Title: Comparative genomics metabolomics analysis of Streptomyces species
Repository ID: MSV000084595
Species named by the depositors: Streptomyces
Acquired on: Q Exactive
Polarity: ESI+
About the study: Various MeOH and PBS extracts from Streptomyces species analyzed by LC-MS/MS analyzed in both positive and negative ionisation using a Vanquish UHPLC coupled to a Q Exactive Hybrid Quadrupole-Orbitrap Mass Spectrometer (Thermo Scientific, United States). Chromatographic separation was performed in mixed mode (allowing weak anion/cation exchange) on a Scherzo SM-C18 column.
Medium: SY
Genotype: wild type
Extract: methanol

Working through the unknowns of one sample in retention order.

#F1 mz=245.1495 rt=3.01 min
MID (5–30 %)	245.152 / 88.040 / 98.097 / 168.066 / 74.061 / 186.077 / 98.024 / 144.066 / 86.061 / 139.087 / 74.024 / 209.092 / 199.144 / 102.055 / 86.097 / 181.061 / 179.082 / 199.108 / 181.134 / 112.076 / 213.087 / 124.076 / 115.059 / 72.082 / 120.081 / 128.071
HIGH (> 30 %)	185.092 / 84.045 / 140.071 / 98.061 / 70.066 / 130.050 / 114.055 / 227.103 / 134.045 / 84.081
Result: Neutral losses: CH2O2 to 199.144, C2H6O to 199.108, C3H9N to 186.077, CH2O2 + H2O to 181.134. Ion C11H21N2O4+, likely [M+H]+ of C11H20N2O4; structure open.

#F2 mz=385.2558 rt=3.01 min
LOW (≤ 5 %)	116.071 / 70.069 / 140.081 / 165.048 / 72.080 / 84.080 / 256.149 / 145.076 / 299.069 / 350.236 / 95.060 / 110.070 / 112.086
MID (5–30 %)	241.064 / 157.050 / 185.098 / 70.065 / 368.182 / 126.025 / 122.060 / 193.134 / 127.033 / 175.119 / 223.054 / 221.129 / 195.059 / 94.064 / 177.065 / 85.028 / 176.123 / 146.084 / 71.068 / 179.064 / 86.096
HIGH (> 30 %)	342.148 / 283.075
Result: The ion is C17H33N6O4+. A better scan would help confirm this. Much of the strong signal is not assigned to this ion.

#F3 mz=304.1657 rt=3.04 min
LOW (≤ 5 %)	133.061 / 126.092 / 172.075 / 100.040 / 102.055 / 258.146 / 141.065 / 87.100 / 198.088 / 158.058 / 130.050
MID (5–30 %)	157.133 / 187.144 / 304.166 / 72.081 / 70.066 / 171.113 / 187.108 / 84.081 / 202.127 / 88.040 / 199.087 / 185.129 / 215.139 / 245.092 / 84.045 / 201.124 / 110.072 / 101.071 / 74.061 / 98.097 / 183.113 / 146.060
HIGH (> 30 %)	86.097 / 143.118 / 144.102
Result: Ion formula probably C16H22N3O3+. The call may need more than this one scan.
Ranked candidates for C16H21N3O3 [M+H]+: tryptophylvaline, CC(C)C(NC(=O)C(N)Cc1c[nH]c2ccccc12)C(=O)O, p=38%; something else, p=62%

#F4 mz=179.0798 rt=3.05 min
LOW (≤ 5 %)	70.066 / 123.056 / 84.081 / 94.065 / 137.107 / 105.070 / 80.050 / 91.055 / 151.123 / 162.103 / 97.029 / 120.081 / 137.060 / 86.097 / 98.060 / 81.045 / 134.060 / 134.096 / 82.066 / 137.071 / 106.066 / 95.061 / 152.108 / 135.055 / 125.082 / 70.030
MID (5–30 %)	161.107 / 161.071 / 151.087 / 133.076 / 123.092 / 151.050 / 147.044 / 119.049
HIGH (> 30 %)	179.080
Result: By mass alone: 151.087 C8H11N2O+, 151.050 C7H7N2O2+, 133.076 C8H9N2+, 123.092 C7H11N2+, 123.056 C6H7N2O+. No confident formula. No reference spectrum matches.

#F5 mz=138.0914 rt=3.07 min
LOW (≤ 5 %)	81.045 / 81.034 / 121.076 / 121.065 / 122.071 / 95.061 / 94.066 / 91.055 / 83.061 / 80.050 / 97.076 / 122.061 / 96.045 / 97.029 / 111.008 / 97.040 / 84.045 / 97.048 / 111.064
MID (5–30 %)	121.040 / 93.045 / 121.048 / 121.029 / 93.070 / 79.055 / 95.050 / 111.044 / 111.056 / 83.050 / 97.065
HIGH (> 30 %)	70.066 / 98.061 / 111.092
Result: Ion formula probably C8H12NO+. A better scan would help confirm this.

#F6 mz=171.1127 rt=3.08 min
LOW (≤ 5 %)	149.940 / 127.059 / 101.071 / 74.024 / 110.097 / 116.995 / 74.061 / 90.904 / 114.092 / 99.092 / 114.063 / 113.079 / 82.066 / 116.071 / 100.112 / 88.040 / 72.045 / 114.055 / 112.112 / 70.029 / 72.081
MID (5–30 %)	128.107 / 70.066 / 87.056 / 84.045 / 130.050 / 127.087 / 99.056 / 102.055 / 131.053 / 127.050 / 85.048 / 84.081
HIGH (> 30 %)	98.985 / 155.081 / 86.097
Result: Neutral losses: HNCO to 128.107. Ion formula probably C8H15N2O2+.

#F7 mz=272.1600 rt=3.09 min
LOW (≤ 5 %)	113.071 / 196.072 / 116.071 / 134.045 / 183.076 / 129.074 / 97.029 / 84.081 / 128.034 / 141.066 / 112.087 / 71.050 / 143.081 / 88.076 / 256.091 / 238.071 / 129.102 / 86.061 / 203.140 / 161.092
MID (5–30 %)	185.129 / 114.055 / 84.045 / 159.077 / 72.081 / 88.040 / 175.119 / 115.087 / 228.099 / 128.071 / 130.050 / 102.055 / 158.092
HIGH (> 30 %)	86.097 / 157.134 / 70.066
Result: By mass alone: 159.077 C6H11N2O3+, 157.134 C8H17N2O+, 114.055 C5H8NO2+, 88.040 C3H6NO2+, 86.097 C5H12N+. No confident formula. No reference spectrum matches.

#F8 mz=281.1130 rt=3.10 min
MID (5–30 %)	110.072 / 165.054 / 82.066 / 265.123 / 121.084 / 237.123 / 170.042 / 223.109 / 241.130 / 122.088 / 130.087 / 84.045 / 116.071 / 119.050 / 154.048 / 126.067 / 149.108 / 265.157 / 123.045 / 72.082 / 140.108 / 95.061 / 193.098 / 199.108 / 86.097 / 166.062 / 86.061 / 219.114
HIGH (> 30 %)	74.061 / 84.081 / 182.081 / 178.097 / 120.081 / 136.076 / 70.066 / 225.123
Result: Neutral losses: CO2 to 237.123. Ion C13H17N2O5+, likely [M+H]+ of C13H16N2O5; structure open.

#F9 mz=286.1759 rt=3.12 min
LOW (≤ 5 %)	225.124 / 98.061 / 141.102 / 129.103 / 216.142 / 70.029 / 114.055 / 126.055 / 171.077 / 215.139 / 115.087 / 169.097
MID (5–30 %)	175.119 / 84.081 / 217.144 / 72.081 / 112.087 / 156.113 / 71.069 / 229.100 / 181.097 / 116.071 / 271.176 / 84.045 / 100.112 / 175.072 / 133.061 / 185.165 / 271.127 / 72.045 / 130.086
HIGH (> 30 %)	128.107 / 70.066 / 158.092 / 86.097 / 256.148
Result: Ion formula probably C13H24N3O4+.

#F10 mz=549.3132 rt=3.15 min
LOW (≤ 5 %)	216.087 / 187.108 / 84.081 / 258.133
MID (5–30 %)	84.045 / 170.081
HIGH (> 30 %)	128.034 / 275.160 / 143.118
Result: By mass alone: 170.081 C8H12NO3+, 143.118 C7H15N2O+, 128.034 C5H6NO3+, 84.045 C4H6NO+. No confident formula. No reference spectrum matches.

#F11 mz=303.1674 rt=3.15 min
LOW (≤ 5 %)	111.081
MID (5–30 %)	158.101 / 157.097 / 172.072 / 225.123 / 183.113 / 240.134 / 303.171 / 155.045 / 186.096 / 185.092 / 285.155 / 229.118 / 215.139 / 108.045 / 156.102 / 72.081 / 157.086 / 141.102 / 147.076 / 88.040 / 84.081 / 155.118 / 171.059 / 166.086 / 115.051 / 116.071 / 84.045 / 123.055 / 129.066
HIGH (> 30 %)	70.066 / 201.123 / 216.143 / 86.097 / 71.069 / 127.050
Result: Ion formula probably C12H23N4O5+. A better scan would help confirm this.

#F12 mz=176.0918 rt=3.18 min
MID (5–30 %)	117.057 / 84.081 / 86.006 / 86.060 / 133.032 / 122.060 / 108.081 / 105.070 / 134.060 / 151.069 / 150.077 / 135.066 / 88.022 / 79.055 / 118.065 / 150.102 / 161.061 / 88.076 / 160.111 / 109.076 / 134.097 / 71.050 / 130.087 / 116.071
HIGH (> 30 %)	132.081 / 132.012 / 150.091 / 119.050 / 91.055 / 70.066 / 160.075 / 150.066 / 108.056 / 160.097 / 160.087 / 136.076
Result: Neutral losses: CH2O2 to 130.087, 3 H2O to 122.060, C2H4O2 to 116.071. Ion C7H14NO4+, likely [M+H]+ of C7H13NO4; structure open. Much of the strong signal is not assigned to this ion.

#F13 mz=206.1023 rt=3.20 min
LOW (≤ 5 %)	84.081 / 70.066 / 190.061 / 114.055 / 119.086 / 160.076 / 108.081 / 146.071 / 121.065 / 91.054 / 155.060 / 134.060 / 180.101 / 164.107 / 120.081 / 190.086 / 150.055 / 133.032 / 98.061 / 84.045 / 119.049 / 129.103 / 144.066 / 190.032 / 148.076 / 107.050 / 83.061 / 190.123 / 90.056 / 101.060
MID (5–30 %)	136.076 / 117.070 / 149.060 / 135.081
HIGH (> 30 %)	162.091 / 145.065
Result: Ion formula probably C8H16NO5+. A better scan would help confirm this. Much of the strong signal is not assigned to this ion.

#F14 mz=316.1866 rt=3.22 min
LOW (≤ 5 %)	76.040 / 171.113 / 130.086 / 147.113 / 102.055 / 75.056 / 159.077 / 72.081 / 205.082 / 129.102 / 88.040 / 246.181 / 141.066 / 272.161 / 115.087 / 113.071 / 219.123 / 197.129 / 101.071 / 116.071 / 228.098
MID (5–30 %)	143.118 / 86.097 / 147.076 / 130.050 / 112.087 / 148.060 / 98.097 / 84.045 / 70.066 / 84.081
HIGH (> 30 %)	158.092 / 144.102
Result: Ion C14H26N3O5+, likely [M+H]+ of C14H25N3O5; structure open.

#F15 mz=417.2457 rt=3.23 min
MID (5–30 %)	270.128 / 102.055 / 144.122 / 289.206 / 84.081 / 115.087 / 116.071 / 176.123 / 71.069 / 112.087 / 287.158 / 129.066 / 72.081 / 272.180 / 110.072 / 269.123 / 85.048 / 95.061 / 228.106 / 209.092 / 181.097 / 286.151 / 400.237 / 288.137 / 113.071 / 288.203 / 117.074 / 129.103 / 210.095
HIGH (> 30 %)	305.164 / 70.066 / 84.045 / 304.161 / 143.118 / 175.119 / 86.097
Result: By mass alone: 143.118 C7H15N2O+, 115.087 C5H11N2O+, 102.055 C4H8NO2+, 86.097 C5H12N+, 84.081 C5H10N+. No confident formula. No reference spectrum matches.

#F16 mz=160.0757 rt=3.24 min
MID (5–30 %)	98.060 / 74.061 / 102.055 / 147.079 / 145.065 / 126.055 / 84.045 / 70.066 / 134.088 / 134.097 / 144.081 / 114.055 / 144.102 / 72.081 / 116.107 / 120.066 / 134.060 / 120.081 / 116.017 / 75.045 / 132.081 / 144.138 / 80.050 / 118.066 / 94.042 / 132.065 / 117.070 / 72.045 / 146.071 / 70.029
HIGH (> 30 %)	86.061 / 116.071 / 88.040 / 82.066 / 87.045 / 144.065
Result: The ion is C10H10NO+. A better scan would help confirm this. Much of the strong signal is not assigned to this ion.
